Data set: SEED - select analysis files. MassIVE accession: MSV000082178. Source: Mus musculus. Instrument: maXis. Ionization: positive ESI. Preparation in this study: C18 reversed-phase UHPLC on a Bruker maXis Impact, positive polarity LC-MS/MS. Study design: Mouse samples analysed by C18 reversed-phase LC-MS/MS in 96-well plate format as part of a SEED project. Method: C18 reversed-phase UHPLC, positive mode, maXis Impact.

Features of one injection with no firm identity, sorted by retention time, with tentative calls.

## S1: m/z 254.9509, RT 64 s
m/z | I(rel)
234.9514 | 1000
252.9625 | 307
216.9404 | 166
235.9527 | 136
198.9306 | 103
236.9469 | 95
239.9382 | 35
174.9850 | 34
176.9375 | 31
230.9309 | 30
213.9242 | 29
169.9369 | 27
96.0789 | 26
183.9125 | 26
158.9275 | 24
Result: Reads as inorganic or metal-containing ion.

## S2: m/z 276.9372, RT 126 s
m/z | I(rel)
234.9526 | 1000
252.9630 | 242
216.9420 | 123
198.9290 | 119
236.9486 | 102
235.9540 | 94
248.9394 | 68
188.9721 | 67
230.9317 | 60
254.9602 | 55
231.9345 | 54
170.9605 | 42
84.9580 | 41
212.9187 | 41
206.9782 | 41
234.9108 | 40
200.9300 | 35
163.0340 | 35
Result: Reads as inorganic or metal-containing ion.

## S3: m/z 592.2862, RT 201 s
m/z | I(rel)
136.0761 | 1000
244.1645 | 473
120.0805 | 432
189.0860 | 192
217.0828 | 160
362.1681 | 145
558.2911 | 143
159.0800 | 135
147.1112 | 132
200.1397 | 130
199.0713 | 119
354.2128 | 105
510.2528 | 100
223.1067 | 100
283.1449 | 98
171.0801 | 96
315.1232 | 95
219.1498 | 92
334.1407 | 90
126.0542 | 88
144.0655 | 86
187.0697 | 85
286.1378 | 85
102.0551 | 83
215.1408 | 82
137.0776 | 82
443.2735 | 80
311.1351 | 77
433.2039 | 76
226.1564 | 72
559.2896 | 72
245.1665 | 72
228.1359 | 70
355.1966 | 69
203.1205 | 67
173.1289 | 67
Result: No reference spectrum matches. No confident formula. Fragments with one fitting formula: 173.1289 C8H17N2O2+, 144.0655 C6H10NO3+, 136.0761 C8H10NO+, 120.0805 C8H10N+, 102.0551 C4H8NO2+.

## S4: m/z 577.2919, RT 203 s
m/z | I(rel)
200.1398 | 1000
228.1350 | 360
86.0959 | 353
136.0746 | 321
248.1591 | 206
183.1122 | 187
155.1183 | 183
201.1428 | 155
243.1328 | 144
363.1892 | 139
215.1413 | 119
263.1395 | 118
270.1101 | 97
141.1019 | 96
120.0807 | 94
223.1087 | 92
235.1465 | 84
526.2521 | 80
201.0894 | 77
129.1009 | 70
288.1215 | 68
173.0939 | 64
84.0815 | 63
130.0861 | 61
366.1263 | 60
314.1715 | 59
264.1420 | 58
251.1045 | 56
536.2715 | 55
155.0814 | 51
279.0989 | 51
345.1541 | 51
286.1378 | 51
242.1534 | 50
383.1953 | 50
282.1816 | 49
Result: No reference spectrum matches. No confident formula. Fragments with one fitting formula: 155.1183 C8H15N2O+, 155.0814 C7H11N2O2+, 141.1019 C7H13N2O+, 130.0861 C6H12NO2+, 120.0807 C8H10N+, 86.0959 C5H12N+.

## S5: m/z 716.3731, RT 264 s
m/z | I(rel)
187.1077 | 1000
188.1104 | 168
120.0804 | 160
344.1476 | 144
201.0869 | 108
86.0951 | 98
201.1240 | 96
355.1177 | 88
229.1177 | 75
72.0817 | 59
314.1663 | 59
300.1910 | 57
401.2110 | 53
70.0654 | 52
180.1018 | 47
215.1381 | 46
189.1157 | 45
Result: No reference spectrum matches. No confident formula. Fragments with one fitting formula: 120.0804 C8H10N+, 70.0654 C4H8N+.

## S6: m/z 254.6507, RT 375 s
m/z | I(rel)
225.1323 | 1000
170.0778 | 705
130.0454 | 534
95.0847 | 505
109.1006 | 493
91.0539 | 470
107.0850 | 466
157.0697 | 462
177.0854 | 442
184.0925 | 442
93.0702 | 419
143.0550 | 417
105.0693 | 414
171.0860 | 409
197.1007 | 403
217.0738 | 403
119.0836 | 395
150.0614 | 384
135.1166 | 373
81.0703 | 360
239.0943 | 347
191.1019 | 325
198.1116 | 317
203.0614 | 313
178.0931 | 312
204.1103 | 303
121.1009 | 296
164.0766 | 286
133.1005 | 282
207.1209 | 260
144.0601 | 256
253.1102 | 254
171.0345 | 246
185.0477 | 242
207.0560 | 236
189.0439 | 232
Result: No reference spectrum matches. No confident formula.

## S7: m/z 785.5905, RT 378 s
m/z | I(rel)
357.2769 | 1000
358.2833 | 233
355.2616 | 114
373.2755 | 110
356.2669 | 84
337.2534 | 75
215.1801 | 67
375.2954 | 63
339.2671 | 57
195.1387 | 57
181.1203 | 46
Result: Ion formula C48H81O8+; adduct and structure open.

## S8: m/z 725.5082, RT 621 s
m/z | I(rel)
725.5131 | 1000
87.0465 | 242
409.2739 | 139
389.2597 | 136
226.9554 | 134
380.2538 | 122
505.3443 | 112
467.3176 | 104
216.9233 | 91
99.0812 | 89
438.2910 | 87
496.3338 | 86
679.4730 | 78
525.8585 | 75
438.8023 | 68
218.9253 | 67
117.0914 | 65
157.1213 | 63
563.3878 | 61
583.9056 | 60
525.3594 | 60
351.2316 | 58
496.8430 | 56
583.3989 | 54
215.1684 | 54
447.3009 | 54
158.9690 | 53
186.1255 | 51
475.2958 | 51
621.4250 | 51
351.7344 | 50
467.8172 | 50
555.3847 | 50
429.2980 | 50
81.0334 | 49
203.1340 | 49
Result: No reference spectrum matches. No confident formula. Fragments with one fitting formula: 117.0914 C6H13O2+, 81.0334 C5H5O+.

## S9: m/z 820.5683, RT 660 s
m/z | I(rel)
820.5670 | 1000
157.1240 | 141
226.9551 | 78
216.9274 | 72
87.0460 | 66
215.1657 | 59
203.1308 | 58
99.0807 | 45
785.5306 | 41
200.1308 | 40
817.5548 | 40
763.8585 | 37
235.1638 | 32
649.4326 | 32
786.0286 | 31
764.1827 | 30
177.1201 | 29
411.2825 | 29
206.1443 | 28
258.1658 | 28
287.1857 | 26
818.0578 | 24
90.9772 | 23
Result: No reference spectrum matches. No confident formula. Losses from the precursor: H2O + NH3 to 785.5306. Fragments with one fitting formula: 99.0807 C6H11O+.

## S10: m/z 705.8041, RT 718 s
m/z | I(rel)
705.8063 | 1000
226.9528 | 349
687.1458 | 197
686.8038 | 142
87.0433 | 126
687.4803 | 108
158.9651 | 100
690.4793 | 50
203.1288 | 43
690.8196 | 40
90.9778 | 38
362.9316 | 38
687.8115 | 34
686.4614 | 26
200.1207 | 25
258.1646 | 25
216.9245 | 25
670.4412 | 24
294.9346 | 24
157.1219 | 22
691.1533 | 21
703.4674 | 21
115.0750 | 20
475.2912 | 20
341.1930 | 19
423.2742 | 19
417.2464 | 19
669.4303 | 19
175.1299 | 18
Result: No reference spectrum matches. No confident formula. Fragments with one fitting formula: 157.1219 C9H17O2+, 115.0750 C6H11O2+.

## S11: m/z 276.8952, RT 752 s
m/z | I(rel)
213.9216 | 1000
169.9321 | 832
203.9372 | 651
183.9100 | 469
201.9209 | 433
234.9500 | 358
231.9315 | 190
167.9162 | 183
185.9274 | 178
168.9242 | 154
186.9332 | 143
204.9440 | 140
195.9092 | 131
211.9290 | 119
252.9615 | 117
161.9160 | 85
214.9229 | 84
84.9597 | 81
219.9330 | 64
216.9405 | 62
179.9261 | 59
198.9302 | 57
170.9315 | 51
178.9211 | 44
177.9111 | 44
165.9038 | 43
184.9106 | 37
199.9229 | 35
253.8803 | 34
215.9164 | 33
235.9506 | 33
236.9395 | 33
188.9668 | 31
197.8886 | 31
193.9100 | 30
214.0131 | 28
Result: Reads as inorganic or metal-containing ion.
